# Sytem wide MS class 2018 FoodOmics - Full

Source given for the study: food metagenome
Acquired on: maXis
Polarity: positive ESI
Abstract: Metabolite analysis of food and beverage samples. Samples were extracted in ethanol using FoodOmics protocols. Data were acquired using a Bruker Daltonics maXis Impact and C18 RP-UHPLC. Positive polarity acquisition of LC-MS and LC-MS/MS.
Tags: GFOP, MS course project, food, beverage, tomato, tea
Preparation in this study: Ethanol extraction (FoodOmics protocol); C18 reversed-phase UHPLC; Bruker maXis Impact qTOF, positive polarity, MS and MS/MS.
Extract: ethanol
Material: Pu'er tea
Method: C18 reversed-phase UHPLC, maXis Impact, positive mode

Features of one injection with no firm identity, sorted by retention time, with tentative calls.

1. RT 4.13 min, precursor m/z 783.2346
strong (>30%): 287.0549 [C15H11O6+] 171.0652 [C8H11O4+]
medium (5-30%): 129.0519 288.0575 189.0756 [C8H13O5+] 163.0606 [C6H11O5+] 85.0282 [C4H5O2+] 111.0446 [C6H7O2+] 117.0553 [C5H9O3+] 172.0685
weak (<5%): 113.0575 127.0389 [C6H7O3+] 83.0508 147.0628 71.0502 319.0445 195.0929 289.0608
Annotation: Tentatively CC(=O)OC1C(C)OC(Oc2cc(O)c3c(=O)c(OC4OC(COC5OC(C)C(O)C(O)C5O)C(O)C(O)C4O)c(-c4ccc(O)cc4)oc3c2)C(O)C1O or a related isomer (C35H42O20, [M+H]+). Likely class: Flavonoids. (p = 0.52)

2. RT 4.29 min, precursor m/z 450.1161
strong (>30%): 191.0332 [C10H7O4+]
medium (5-30%): 259.0587 450.1142 [precursor] 163.0383 [C9H7O3+] 301.0702 [C16H13O6+] 123.0448 [C7H7O2+] 137.0230 [C7H5O3+] 207.0646 [C11H11O4+] 343.0809 [C18H15O7+] 411.1086 [C22H19O8+ (loss of H2NNa)] 147.0415 [C7H8NaO2+] 192.0352 165.0538 [C9H9O3+] 247.0573 [C11H12NaO5+] 139.0410 271.0576 135.0398 161.0591 [C10H9O2+]
Annotation: C22H21NNaO8+; most likely C22H21NO8 as [M+Na]+. No structure assigned. Another ion of the same compound would help confirm this. (p = 0.84)

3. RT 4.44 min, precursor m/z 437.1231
strong (>30%): 191.0336 [C10H7O4+]
medium (5-30%): 147.0432 [C9H7O2+] 243.0649 [C14H11O4+] 123.0441 [C7H7O2+] 192.0376 343.0813 [C18H15O7+ (loss of C6H6O)] 285.0761 [C16H13O5+] 121.0281 [C7H5O2+] 163.0373
weak (<5%): 135.0437 [C8H7O2+] 395.1106 165.0544 207.0652 221.0427 244.0696 119.0477 203.0326 205.0483
Annotation: C24H21O8+; most likely C24H20O8 as [M+H]+. No structure assigned. Likely class: Flavonoids. (p = 0.99).
Chance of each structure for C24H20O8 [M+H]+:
  O=C1CC(c2ccc(O)cc2)c2c(cc(O)c3c2OC(c2ccc(O)c(O)c2)C(O)C3)O1: 0.30
  O=C1CC(c2ccc(O)cc2)c2c(O)cc3c(c2O1)CC(O)C(c1ccc(O)c(O)c1)O3 (in silico): 0.09
  not listed: 0.61

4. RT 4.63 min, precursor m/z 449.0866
strong (>30%): 297.0390 [C16H9O6+] 449.0875 [precursor]
medium (5-30%): 298.0438 327.0483 [C17H11O7+]
weak (<5%): 311.0529 269.0438 299.0422 285.0393 287.0507 123.0368 339.0538 328.0532 137.1315 391.0879 312.0591
Annotation: Likely Mururin A, O=c1cc2oc3cc4c(c5oc(O)cc(c2cc1O)c35)CC(O)C(c1ccc(O)c(O)c1)O4 (C24H16O9, [M+H]+). Likely class: Flavonoids. (p = 0.78).
Chance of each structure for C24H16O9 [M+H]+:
  Mururin A, O=c1cc2oc3cc4c(c5oc(O)cc(c2cc1O)c35)CC(O)C(c1ccc(O)c(O)c1)O4: 0.78
  not listed: 0.22

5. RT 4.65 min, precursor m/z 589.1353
strong (>30%): 437.0878 [C23H17O9+] 285.0394 [C15H9O6+] 438.0910
medium (5-30%): 191.0325 [C10H7O4+] 285.0770 [C16H13O5+] 153.0190 [C7H5O4+] 123.0430 [C7H7O2+] 589.1318 [precursor] 315.0523 419.1135 [C24H19O7+]
weak (<5%): 286.0408 147.0388 439.0967 440.0961 421.0855 558.0154 139.0397
Annotation: C31H25O12+; most likely C31H24O12 as [M+H]+. No structure assigned. (p = 0.81)

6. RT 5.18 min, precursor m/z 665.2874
strong (>30%): 257.1068 [C18H13N2+]
medium (5-30%): 258.1094 461.1966 665.2841 [precursor] 462.2021
weak (<5%): 259.1191
Annotation: Tentative composition C40H37N6O4+. (p = 0.58).
Chance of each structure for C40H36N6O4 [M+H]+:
  Asperazine, O=C1NC(Cc2c[nH]c3c(C45CC6C(=O)NC(Cc7ccccc7)C(=O)N6C4Nc4ccccc45)cccc23)C(=O)NC1Cc1ccccc1: 0.16
  Luchunazine D, O=C1NC(Cc2c(-c3cccc4c(CC5NC(=O)C(Cc6ccccc6)NC5=O)c[nH]c34)[nH]c3ccccc23)C(=O)NC1Cc1ccccc1: 0.14
  O=C1NC(Cc2c[nH]c3c(-n4cc(CC5NC(=O)C(Cc6ccccc6)NC5=O)c5ccccc54)cccc23)C(=O)NC1Cc1ccccc1 (in silico): 0.03
  not listed: 0.67

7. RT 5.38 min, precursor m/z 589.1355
strong (>30%): 437.0868 [C23H17O9+] 285.0379 [C15H9O6+] 589.1349 [precursor]
medium (5-30%): 438.0919 286.0448 [C15H10O6+•] 315.0476 [C16H11O7+] 558.0236 123.0457 439.0955
weak (<5%): 425.0898 421.0840 467.1025
Annotation: C31H25O12+; most likely C31H24O12 as [M+H]+. No structure assigned. (p = 0.82)

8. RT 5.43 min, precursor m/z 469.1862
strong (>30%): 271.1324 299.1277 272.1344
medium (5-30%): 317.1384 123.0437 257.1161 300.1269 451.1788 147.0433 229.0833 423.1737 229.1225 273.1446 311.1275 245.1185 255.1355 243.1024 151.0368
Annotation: Candidate ion formulas, none certain: C24H26FN4O5+ 0.24.

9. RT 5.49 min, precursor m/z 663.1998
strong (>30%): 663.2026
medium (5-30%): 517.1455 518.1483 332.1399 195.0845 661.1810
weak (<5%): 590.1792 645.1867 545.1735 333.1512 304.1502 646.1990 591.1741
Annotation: Candidate ion formulas, none certain: C35H36O11P+ 0.26; C23H40N2O18P+ 0.09. Mass differences fit H2O to 645.1867.

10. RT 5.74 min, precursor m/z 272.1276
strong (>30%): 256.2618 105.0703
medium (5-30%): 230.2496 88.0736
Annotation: Tentative composition C16H18NO3+. Some main peaks are unassigned, so the spectrum may be mixed.

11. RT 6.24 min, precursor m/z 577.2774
strong (>30%): 155.0102 [C3H8O5P+] 261.2217 [C18H29O+]
medium (5-30%): 335.2594 [C21H35O3+] 98.9845 [H4O4P+] 149.1349 107.0862 [C8H11+] 135.1174 [C10H15+] 133.0992 317.0635 243.2063 173.1332 [C13H17+] 121.1009 [C9H13+] 262.2196 93.0707 [C7H9+] 145.1024 163.1472 [C12H19+] 95.0866 123.0452
Annotation: Tentative composition C27H46O11P+. (p = 0.78)

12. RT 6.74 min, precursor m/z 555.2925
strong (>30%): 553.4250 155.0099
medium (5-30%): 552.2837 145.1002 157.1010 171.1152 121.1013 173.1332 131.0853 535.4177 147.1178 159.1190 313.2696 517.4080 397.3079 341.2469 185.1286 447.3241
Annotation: Tentative composition C30H44NaO8+.

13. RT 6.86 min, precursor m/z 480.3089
strong (>30%): 308.2948 [C20H38NO+] 311.2577 [C19H35O3+]
medium (5-30%): 309.2968 155.0104 [C3H8O5P+] 312.2592 98.9845 [H4O4P+]
weak (<5%): 310.2995 173.0217 237.2213 447.2610 149.1308 306.2705 111.1178 97.1018 116.9950
Annotation: C23H47NO7P+; most likely C23H46NO7P as [M+H]+. No structure assigned. Likely class: Glycerophospholipids. (p = 0.87).
Chance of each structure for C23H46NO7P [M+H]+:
  GP-NAE 18:1, CCCCCCCCC=CCCCCCCCC(=O)NCCOP(=O)(O)OCC(O)CO: 0.49
  CCCCCCCCC=CCCCCCCCC(=O)C(CN)OP(=O)(O)OCC(O)CO: 0.03
  not listed: 0.48

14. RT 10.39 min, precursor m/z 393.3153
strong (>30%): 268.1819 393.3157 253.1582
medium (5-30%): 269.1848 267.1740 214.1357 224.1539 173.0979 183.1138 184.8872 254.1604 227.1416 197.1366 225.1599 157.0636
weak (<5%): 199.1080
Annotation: Candidate ion formulas, none certain: C28H41O+ 0.80. Assuming C28H41O+: main product ions: 267.1740 C19H23O+, 253.1582 C18H21O+, 227.1416 C16H19O+, 157.0636 C11H9O+.

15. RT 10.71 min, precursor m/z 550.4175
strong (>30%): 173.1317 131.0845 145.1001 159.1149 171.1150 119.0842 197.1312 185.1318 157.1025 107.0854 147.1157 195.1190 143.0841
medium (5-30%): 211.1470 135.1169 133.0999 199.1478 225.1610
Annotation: By mass alone: 173.1317 C13H17+, 135.1169 C10H15+, 107.0854 C8H11+.

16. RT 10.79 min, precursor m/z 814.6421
strong (>30%): 634.5767 [C40H76NO4+] 635.5815 652.5886 [C40H78NO5+] 280.2628 [C18H34NO+] 653.5881 [C44H77O3+] 262.2525 [C18H32N+]
medium (5-30%): 298.2724 [C18H36NO2+] 811.6118 636.5867 617.5654 616.5603 263.2345 [C18H31O+] 281.2675 812.6119 396.3415 654.5944 354.3376 [C22H44NO2+] 316.2865
Annotation: Tentatively the lipid HexCer 40:2;O4 (C46H87NO10, [M+H]+). (p = 0.54)
